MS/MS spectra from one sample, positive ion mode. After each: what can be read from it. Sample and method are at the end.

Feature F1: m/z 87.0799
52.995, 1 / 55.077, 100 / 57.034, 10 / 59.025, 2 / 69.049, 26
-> Composition C5H11O+; not identified further. This scan alone may not settle the call. Much of the strong signal is not assigned to this ion. tR 811 s.

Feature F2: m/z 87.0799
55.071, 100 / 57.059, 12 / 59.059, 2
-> Tentative composition C5H11O+. This scan alone may not settle the call. Much of the strong signal is not assigned to this ion. tR 800 s.

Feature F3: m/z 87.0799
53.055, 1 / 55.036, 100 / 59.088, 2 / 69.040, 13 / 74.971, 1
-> Tentative composition C5H11O+. This scan alone may not settle the call. Much of the strong signal is not assigned to this ion. tR 722 s.

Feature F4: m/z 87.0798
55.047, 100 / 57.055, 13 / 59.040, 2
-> Tentative composition C5H11O+. This scan alone may not settle the call. Much of the strong signal is not assigned to this ion. tR 797 s.

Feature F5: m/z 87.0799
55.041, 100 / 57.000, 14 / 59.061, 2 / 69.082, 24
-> Tentative composition C5H11O+. This scan alone may not settle the call. Much of the strong signal is not assigned to this ion. tR 815 s.

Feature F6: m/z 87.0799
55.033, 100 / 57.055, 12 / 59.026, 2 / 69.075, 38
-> Composition C5H11O+; not identified further. This scan alone may not settle the call. Much of the strong signal is not assigned to this ion. tR 819 s.

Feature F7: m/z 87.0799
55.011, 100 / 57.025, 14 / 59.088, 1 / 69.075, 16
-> Tentative composition C5H11O+. This scan alone may not settle the call. Much of the strong signal is not assigned to this ion. tR 805 s.

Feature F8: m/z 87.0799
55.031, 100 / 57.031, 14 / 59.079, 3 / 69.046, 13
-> Tentative composition C5H11O+. This scan alone may not settle the call. Much of the strong signal is not assigned to this ion. tR 725 s.

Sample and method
Species: Homo sapiens
Acquired on: LTQ Orbitrap Velos (Thermo Scientific)
Material: maternal plasma
Study: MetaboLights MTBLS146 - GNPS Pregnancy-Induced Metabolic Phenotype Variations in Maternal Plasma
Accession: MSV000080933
